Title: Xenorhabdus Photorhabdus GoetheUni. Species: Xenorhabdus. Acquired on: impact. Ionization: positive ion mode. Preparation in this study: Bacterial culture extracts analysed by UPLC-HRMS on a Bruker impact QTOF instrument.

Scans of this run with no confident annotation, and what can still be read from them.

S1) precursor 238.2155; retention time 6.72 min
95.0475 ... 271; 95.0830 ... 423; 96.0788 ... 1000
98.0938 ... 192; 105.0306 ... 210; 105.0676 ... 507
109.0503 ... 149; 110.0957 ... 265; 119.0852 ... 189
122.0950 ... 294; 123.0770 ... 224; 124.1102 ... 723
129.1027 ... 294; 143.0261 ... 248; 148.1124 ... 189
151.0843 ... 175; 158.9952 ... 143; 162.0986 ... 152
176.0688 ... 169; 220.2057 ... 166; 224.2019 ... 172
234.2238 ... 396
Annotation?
Ion formula probably C15H28NO+.

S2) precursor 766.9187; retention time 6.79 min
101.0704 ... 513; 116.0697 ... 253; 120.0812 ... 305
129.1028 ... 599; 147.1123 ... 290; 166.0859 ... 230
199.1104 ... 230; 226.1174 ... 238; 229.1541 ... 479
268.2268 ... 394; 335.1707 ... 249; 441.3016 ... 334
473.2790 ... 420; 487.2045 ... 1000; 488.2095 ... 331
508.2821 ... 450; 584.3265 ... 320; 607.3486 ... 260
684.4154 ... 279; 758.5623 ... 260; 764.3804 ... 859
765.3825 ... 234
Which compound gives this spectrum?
Low-mass fragments fit 116.0697 C5H10NO2+, 101.0704 C4H9N2O+.

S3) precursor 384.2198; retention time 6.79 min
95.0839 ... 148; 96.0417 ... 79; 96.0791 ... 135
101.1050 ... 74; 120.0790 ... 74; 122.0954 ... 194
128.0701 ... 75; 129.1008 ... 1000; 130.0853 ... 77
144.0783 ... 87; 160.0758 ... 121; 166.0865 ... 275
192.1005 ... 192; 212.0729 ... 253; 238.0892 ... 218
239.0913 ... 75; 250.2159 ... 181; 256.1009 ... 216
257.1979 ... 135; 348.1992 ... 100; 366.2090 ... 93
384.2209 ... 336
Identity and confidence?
Ion formula probably C16H34NO9+. This spectrum alone may not be enough to confirm it.
Annotated peaks: 95.0839 = C7H11+ | 160.0758 = C10H10NO+ | 166.0865 = C9H12NO2+ | 192.1005 = C11H14NO2+ (loss of C5H20O7) | 212.0729 = C6H14NO7+ (loss of C10H20O2) | 238.0892 = C8H16NO7+ (loss of C8H18O2) | 256.1009 = C8H18NO8+ (loss of C8H16O) | 348.1992 = C16H30NO7+ (loss of 2 H2O) | 366.2090 = C16H32NO8+ (loss of H2O) | 384.2209 = precursor

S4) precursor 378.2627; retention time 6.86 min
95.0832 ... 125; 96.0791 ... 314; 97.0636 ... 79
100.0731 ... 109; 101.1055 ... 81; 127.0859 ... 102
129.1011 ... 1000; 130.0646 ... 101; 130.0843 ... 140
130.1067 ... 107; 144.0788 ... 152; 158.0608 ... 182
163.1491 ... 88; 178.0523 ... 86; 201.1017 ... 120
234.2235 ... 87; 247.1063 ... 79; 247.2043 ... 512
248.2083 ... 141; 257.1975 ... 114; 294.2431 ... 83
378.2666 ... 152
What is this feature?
Ion formula probably C22H36NO4+.

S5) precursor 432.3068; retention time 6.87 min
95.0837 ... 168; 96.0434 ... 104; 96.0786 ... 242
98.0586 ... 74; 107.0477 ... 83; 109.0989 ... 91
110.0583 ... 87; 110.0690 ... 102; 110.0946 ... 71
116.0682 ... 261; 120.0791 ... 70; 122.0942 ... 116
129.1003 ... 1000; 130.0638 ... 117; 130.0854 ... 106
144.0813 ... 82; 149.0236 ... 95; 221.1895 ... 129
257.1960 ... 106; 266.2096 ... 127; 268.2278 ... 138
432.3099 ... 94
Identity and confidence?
Low-mass fragments fit 116.0682 C5H10NO2+.

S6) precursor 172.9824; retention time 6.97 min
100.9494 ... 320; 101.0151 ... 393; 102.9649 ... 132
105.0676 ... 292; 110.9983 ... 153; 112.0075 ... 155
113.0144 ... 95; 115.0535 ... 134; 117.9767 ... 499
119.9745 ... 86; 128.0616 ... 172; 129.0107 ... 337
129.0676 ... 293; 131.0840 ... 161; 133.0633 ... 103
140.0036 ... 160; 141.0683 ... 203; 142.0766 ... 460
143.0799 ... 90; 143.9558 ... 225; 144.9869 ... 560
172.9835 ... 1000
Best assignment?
C5H5N2OS2+; most likely C5H4N2OS2 as [M+H]+. No structure assigned.
Annotated peaks: 100.9494 = C3HS2+ (loss of C2H4N2O) | 101.0151 = C3H5N2S+ (loss of C2OS) | 102.9649 = C3H3S2+ (loss of C2H2N2O) | 110.9983 = C4H3N2S+ (loss of CH2OS) | 113.0144 = C4H5N2S+ (loss of COS) | 117.9767 = C3H4NS2+ (loss of C2HNO) | 129.0107 = C4H5N2OS+ (loss of CS) | 143.9558 = C4H2NOS2+ (loss of CH3N) | 144.9869 = C4H5N2S2+ (loss of CO) | 172.9835 = precursor

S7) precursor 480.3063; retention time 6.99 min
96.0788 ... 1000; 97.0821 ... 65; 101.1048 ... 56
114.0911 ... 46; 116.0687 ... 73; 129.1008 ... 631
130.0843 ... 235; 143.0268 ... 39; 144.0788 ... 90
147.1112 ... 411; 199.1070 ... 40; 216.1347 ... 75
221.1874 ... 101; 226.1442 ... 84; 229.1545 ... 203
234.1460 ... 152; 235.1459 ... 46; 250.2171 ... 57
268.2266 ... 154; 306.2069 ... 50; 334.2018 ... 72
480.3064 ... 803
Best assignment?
Low-mass fragments fit 116.0687 C5H10NO2+, 101.1048 C5H13N2+.

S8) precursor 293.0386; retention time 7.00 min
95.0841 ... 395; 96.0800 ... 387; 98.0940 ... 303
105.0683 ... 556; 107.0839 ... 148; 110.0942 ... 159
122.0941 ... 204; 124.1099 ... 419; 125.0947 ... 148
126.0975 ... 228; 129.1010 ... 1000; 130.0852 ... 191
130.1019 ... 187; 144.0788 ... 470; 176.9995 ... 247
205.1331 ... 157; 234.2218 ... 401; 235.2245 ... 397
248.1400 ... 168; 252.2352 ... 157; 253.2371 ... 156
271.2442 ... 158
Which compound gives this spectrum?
Low-mass fragments fit 98.0940 C6H12N+.

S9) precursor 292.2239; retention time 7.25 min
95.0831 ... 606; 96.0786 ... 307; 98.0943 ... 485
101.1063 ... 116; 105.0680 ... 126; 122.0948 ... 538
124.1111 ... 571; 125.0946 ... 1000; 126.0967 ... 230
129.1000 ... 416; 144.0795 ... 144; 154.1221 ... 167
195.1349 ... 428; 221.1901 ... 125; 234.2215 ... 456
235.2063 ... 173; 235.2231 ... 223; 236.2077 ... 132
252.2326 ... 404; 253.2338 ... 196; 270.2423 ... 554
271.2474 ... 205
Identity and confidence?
Candidate ion formulas, none certain: C18H30NO2+ (66% of fragment height). If right, neutral C18H29NO2, [M+H]+. Under C18H30NO2+: fragment formulas: 234.2215 C16H28N+, 221.1901 C15H25O+, 195.1349 C12H19O2+, 154.1221 C9H16NO+, 144.0795 C10H10N+, 125.0946 C8H13O+, 124.1111 C8H14N+, 122.0948 C8H12N+, 105.0680 C8H9+, 98.0943 C6H12N+, 96.0786 C6H10N+, 95.0831 C7H11+.

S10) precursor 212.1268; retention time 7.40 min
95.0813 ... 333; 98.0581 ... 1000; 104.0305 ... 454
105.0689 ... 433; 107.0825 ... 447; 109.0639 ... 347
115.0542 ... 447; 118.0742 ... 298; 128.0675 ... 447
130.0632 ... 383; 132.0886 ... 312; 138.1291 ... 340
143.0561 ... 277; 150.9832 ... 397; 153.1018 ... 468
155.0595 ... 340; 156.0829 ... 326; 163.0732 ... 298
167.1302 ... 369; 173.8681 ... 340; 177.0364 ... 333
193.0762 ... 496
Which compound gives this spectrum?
Ion formula probably C11H18NO3+. Some main peaks are unassigned, so the spectrum may be mixed.

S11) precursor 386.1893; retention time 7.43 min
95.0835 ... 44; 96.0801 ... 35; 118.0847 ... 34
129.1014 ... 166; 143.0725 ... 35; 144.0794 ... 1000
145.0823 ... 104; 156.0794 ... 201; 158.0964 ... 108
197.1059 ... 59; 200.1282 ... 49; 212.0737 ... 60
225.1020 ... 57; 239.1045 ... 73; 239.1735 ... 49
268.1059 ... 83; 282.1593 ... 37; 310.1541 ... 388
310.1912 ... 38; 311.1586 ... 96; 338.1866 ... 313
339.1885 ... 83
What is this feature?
Losses from the precursor: CH4S to 338.1866. Candidate ion formulas, none certain: C21H28N3O2S+ (100% of fragment height).

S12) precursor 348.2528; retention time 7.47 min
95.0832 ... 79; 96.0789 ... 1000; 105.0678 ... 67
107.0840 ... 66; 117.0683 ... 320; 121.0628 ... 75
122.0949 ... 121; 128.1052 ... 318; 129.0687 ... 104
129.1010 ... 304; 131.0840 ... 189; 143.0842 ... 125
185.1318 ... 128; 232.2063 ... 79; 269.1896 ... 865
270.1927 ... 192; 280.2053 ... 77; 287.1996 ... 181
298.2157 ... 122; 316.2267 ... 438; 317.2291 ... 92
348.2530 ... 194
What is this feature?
Losses from the precursor: CH4O to 316.2267. Candidate ion formulas, none certain: C21H34NO3+ (94% of fragment height); C18H38NO3S+ (86% of fragment height). If right, neutral C21H33NO3, [M+H]+. Under C21H34NO3+: assigned ions: 316.2267 C20H30NO2+, 298.2157 C20H28NO+, 287.1996 C19H27O2+, 280.2053 C20H26N+, 269.1896 C19H25O+, 232.2063 C16H26N+, 185.1318 C14H17+, 143.0842 C11H11+, 131.0840 C10H11+, 129.0687 C10H9+, 128.1052 C7H14NO+, 122.0949 C8H12N+, 121.0628 C8H9O+, 117.0683 C9H9+, 107.0840 C8H11+, 105.0678 C8H9+, 96.0789 C6H10N+, 95.0832 C7H11+.

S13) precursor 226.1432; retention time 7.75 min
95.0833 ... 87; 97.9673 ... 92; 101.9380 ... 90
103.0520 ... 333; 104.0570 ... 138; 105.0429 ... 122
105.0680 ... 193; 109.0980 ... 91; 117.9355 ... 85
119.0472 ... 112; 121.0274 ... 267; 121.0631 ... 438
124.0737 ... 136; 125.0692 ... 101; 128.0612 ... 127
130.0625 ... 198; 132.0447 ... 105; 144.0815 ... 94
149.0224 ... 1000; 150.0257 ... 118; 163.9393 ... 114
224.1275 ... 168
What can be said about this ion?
C12H20NO3+; most likely C12H19NO3 as [M+H]+. No structure assigned.

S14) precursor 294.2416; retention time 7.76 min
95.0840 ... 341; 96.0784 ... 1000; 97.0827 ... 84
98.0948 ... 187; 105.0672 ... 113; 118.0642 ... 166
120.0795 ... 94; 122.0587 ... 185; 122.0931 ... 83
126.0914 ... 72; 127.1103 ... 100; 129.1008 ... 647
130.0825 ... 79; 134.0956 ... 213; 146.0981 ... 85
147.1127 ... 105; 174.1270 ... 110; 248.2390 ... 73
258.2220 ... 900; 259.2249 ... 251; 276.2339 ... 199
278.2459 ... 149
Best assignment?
C18H32NO2+; most likely C18H31NO2 as [M+H]+. No structure assigned.
Annotated peaks: 95.0840 = C7H11+ (loss of C11H21NO2) | 96.0784 = C6H10N+ (loss of C12H22O2) | 98.0948 = C6H12N+ (loss of C12H20O2) | 105.0672 = C8H9+ (loss of C10H23NO2) | 118.0642 = C8H8N+ (loss of C10H24O2) | 120.0795 = C8H10N+ (loss of C10H22O2) | 122.0587 = C7H8NO+ (loss of C11H24O) | 126.0914 = C7H12NO+ (loss of C11H20O) | 127.1103 = C8H15O+ (loss of C10H17NO) | 134.0956 = C9H12N+ (loss of C9H20O2) | 258.2220 = C18H28N+ (loss of 2 H2O)

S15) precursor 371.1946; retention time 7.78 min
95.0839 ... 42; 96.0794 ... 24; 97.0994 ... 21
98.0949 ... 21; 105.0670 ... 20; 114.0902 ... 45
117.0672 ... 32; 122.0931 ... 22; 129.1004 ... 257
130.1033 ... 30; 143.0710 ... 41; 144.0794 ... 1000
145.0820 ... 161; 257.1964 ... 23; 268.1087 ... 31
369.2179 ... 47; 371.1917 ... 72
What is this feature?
Ion formula probably C21H27N2O4+.
Annotated peaks: 95.0839 = C7H11+ | 114.0902 = C6H12NO+ | 144.0794 = C10H10N+ | 371.1917 = precursor

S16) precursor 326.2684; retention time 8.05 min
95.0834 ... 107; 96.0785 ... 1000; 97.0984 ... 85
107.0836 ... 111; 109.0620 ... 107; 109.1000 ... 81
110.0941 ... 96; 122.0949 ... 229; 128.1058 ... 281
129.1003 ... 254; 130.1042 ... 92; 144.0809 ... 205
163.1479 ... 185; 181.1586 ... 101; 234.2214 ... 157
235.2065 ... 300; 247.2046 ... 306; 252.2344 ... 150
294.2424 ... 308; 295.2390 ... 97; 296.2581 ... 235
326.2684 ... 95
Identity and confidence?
C19H36NO3+; most likely C19H35NO3 as [M+H]+. No structure assigned.
Annotated peaks: 95.0834 = C7H11+ | 96.0785 = C6H10N+ | 107.0836 = C8H11+ | 109.0620 = C7H9O+ | 109.1000 = C8H13+ | 110.0941 = C7H12N+ | 122.0949 = C8H12N+ | 128.1058 = C7H14NO+ (loss of C12H22O2) | 144.0809 = C10H10N+ (loss of C9H26O3) | 163.1479 = C12H19+ (loss of C7H17NO3) | 181.1586 = C12H21O+ (loss of C7H15NO2) | 234.2214 = C16H28N+ (loss of C3H8O3) | 247.2046 = C17H27O+ (loss of C2H9NO2) | 294.2424 = C18H32NO2+ (loss of CH4O) | 296.2581 = C18H34NO2+ (loss of CH2O) | 326.2684 = precursor

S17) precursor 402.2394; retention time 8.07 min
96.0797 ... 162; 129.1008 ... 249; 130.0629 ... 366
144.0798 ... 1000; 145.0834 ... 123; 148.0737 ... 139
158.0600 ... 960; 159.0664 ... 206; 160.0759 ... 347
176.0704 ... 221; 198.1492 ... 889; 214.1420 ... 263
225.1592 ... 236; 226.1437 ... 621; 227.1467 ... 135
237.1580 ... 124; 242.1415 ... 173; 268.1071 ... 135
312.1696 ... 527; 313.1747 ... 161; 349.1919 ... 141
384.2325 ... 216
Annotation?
Low-mass fragments fit 144.0798 C10H10N+. Candidate ion formulas, none certain: C19H36N3O4S+ (92% of fragment height); C22H32N3O4+ (89% of fragment height).

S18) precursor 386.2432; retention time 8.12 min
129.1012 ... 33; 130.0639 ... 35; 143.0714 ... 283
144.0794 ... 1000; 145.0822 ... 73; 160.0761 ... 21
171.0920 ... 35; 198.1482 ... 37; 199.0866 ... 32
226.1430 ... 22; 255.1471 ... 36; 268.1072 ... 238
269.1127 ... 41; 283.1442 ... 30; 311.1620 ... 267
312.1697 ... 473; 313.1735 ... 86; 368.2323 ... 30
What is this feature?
Candidate ion formulas, none certain: C22H32N3O3+ (94% of fragment height).

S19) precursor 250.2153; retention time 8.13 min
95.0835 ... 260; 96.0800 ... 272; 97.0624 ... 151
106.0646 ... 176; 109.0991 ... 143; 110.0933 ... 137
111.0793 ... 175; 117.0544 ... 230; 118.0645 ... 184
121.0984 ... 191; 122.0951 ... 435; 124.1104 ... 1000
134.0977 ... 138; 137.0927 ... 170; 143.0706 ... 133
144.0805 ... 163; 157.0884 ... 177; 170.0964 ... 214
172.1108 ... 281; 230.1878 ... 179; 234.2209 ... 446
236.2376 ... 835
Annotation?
Ion formula probably C16H28NO+.
Annotated peaks: 95.0835 = C7H11+ (loss of C9H17NO) | 96.0800 = C6H10N+ (loss of C10H18O) | 97.0624 = C6H9O+ (loss of C10H19N) | 106.0646 = C7H8N+ (loss of C9H20O) | 109.0991 = C8H13+ (loss of C8H15NO) | 111.0793 = C7H11O+ (loss of C9H17N) | 118.0645 = C8H8N+ (loss of C8H20O) | 121.0984 = C9H13+ (loss of C7H15NO) | 122.0951 = C8H12N+ (loss of C8H16O) | 124.1104 = C8H14N+ (loss of C8H14O)

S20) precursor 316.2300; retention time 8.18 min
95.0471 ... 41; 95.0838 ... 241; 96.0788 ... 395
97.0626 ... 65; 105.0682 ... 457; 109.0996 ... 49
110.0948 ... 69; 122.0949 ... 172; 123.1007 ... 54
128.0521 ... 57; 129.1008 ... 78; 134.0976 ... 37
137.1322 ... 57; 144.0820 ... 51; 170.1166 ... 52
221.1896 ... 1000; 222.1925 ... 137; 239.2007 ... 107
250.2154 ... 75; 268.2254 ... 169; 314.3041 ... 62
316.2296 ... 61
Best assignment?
Losses from the precursor: CH4S to 268.2254. Low-mass fragments fit 137.1322 C10H17+. Candidate ion formulas, none certain: C17H34NO2S+ (84% of fragment height).

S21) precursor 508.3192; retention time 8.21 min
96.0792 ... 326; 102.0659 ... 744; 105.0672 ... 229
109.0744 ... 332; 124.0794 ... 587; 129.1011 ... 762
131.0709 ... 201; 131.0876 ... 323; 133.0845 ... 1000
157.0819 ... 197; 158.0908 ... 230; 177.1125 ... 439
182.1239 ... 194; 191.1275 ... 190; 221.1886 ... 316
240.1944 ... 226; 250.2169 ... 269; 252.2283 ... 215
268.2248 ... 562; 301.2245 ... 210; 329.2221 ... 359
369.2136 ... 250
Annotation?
Not annotated.

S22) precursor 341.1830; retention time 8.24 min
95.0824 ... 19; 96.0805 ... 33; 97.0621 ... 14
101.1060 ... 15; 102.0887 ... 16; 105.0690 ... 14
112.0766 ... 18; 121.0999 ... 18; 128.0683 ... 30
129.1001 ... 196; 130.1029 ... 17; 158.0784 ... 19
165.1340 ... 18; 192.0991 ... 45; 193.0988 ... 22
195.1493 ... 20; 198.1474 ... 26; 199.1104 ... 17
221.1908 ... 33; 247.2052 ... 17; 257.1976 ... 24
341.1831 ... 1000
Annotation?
Low-mass fragments fit 101.1060 C5H13N2+, 96.0805 C6H10N+.
